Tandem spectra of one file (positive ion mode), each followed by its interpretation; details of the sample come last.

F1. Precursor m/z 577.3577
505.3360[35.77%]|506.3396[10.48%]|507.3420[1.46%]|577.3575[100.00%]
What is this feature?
Likely formula C27H54O11 ([M+Na]+, ion C27H54NaO11+). Likely class: Organooxygen compounds. Another ion of the same compound would help confirm this. Estimated probability 0.82. Eluted at 5.5 min.
Fragment ions: 505.3360 C24H50NaO9+ (C3H4O2 lost); 577.3575 C27H54NaO11+ (precursor)

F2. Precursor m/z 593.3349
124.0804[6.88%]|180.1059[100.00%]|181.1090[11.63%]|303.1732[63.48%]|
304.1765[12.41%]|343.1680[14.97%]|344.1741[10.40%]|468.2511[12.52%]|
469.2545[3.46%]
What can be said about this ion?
Ion formula C33H45N4O6+; adduct and structure open. Eluted at 5.5 min.

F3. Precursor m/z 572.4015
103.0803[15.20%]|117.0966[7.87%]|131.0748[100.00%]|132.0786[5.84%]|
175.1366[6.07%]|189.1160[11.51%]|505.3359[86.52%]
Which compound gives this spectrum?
Ion formula C27H58NO11+; adduct and structure open. Likely class: Organooxygen compounds. This scan alone may not settle the call. Estimated probability 0.93. Eluted at 5.5 min.
Fragment ions: 189.1160 C12H15NO+•

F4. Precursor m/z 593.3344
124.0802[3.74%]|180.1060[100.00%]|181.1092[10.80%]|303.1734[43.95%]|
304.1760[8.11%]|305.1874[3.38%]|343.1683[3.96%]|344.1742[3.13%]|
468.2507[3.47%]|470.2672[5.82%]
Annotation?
Ion formula C33H45N4O6+; adduct and structure open. Eluted at 5.5 min.

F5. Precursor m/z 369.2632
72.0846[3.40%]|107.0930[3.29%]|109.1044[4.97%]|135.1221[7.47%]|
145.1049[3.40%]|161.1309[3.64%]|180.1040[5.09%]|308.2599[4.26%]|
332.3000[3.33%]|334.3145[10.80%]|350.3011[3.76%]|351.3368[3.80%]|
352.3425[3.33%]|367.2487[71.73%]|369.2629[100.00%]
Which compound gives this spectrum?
Best ion formula, uncertain: C21H37O5+. This scan alone may not settle the call. Eluted at 5.6 min.

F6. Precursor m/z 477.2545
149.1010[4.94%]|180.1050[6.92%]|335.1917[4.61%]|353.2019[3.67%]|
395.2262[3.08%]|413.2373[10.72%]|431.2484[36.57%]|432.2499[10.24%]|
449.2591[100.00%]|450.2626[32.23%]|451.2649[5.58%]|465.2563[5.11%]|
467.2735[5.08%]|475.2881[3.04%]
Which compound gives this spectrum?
Neutral losses: CO to 449.2591, CH2O2 to 431.2484, CH2O2 + H2O to 413.2373. Formula: undetermined. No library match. Eluted at 5.6 min.

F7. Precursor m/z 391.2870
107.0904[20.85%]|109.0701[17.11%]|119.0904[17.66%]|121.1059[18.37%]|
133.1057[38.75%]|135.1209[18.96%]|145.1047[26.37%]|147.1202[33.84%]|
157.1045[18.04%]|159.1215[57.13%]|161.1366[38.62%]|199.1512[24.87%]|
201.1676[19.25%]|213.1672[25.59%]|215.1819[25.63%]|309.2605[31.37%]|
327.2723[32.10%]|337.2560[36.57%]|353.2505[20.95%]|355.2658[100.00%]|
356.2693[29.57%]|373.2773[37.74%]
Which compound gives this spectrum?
Ion formula C24H39O4+; adduct and structure open. This scan alone may not settle the call. Much of the strong signal is not assigned to this ion. Eluted at 5.7 min.

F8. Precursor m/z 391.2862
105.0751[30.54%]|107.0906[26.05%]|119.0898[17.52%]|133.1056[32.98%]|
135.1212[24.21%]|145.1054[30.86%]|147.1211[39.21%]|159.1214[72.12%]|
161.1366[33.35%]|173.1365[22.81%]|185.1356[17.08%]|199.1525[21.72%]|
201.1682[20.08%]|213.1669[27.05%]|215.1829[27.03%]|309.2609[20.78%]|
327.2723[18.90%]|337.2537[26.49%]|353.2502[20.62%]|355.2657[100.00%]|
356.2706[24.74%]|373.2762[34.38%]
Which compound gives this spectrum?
Ion formula C24H39O4+; adduct and structure open. This scan alone may not settle the call. Much of the strong signal is not assigned to this ion. Eluted at 5.7 min.

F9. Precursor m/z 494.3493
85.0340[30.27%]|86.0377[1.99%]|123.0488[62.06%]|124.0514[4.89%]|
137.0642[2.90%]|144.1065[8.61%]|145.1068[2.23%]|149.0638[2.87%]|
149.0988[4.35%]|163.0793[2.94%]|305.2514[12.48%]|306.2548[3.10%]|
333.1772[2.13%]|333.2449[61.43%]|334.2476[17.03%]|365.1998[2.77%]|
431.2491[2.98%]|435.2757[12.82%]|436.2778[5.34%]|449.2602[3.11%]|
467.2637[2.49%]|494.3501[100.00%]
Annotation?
Best ion formula, uncertain: C28H48NO6+. This scan alone may not settle the call. Eluted at 5.7 min.

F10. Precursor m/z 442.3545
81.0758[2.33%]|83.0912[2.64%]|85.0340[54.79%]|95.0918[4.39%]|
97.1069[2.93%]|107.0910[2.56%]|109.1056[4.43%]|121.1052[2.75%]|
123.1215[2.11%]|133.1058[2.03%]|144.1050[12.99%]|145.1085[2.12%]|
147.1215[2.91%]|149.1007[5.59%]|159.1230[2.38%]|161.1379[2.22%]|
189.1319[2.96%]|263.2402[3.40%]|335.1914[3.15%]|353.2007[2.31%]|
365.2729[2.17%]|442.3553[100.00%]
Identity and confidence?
Best ion formula, uncertain: C25H48NO5+. Eluted at 5.7 min.

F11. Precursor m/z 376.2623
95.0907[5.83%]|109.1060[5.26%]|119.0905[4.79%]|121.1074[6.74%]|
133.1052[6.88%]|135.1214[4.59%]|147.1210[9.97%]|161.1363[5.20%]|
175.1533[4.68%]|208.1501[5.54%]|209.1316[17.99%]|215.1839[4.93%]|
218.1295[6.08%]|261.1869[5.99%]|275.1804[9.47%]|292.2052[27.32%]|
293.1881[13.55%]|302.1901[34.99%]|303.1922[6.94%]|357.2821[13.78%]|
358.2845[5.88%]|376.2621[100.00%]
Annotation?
[M+H]+ of C21H33N3O3; best candidate, uncertain: CC(C)(C)C(=O)Nc1cc(NC(=O)C(C)(C)C)cc(NC(=O)C(C)(C)C)c1. Eluted at 5.8 min.

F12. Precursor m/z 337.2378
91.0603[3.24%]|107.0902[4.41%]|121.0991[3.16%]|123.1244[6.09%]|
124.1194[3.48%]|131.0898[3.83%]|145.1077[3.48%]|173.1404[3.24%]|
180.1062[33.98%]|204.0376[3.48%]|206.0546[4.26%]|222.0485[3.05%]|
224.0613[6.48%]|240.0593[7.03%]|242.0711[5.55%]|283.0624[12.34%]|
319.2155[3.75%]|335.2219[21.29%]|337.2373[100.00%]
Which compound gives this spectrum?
Best ion formula, uncertain: C20H33O4+. This scan alone may not settle the call. Eluted at 5.8 min.

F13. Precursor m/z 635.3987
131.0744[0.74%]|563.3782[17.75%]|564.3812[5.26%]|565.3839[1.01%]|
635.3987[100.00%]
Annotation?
Likely formula C30H60O12 ([M+Na]+, ion C30H60NaO12+). Another ion of the same compound would help confirm this. Estimated probability 0.72. Eluted at 5.8 min.

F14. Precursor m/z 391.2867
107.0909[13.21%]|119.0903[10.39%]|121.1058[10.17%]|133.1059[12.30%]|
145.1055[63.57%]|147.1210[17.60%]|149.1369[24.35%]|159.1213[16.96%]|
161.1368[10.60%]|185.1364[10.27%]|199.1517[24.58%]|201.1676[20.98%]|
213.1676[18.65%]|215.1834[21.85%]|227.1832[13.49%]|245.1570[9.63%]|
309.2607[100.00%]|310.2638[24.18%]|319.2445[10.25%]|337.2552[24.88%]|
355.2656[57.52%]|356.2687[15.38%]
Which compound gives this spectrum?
Ion formula C24H39O4+; adduct and structure open. This scan alone may not settle the call. Much of the strong signal is not assigned to this ion. Eluted at 5.8 min.

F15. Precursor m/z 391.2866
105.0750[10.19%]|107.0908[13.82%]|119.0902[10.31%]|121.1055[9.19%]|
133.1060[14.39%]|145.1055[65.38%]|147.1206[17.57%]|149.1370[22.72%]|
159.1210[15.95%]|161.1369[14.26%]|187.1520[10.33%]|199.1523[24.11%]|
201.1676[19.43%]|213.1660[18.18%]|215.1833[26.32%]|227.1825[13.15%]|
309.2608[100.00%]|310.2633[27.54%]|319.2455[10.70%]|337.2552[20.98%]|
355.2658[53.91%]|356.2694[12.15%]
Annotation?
Ion formula C24H39O4+; adduct and structure open. This scan alone may not settle the call. Much of the strong signal is not assigned to this ion. Eluted at 5.9 min.

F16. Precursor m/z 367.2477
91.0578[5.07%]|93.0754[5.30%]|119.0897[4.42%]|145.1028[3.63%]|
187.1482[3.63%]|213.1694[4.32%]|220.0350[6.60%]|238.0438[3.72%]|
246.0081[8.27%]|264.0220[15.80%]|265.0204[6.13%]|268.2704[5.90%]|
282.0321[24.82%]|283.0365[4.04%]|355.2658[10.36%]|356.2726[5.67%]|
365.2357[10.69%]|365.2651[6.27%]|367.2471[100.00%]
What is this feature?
Best ion formula, uncertain: C21H35O5+. This scan alone may not settle the call. Eluted at 6.0 min.

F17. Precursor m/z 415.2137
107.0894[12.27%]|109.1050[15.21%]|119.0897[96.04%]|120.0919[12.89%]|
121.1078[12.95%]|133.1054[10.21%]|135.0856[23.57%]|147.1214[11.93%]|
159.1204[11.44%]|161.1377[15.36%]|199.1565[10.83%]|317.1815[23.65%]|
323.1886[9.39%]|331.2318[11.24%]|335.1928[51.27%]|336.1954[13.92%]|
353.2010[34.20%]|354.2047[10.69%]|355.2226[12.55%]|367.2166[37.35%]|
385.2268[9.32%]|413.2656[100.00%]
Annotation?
Best ion formula, uncertain: C24H31O6+. Much of the strong signal is not assigned to this ion. Eluted at 6.0 min.

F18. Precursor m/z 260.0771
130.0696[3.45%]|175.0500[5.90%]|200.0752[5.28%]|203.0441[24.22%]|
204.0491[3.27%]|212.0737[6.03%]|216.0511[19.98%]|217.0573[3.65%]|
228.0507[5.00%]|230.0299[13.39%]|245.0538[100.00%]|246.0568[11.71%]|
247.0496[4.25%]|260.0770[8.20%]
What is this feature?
Likely formula C14H13NO2S ([M+H]+, ion C14H14NO2S+). Estimated probability 0.88. Eluted at 6.0 min.
Fragment ions: 228.0507 C13H10NOS+ (CH4O lost); 230.0299 C12H8NO2S+ (C2H6 lost); 245.0538 C13H11NO2S+•; 260.0770 C14H14NO2S+ (precursor)

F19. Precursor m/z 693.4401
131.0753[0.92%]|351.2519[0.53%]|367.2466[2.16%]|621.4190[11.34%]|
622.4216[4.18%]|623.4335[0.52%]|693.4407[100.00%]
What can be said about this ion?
Best ion formula, uncertain: C33H66NaO13+. Another ion of the same compound would help confirm this. Estimated probability 0.56. Eluted at 6.0 min.
Fragment ions: 351.2519 C19H36NaO4+; 621.4190 C30H62NaO11+ (C3H4O2 lost); 693.4407 C33H66NaO13+ (precursor)

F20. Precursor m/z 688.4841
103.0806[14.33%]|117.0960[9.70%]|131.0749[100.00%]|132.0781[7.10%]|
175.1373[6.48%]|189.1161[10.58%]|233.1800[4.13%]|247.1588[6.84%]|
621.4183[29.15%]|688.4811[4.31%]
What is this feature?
Best ion formula, uncertain: C33H70NO13+. This scan alone may not settle the call. Estimated probability 0.88. Eluted at 6.1 min.
Fragment ions: 189.1161 C12H15NO+•; 688.4811 C33H70NO13+ (precursor)

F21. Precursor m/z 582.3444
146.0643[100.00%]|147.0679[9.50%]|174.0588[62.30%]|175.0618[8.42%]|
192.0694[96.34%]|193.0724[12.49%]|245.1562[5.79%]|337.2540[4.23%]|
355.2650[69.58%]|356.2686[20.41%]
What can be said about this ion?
Ion formula C34H48NO7+; adduct and structure open. This scan alone may not settle the call. Much of the strong signal is not assigned to this ion. Eluted at 6.3 min.

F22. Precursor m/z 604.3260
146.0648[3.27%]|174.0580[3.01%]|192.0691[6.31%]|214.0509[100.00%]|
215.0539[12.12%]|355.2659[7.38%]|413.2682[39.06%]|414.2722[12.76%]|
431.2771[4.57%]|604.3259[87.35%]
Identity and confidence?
Best ion formula, uncertain: C34H47NNaO7+. Estimated probability 0.64. Eluted at 6.3 min.
Possible structures for C34H47NO7 [M+Na]+ (probability): CC(CCC(=O)O)C1CCC2C3C(O)CC4CC(OC(=O)CC5C(=O)Nc6ccccc65)CCC4(C)C3CC(O)C12C (in silico): 0.23; other: 0.77
Fragment ions: 214.0509 C12H8NO3+; 355.2659 C24H35O2+; 604.3259 C34H47NNaO7+ (precursor)

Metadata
Organism or sample type: Mus musculus
Acquired on: impact
This injection: infection phase: post; time: day 49 post-infection; extract: 50% methanol; material: feces; latitude and longitude as deposited: 32.84 N, 117.26 W; health: healthy; method: LC-MS C18 positive ESI, maXis Impact; treatment: uninfected control
Tags: Chagas, fecal, Trypanosoma cruzi
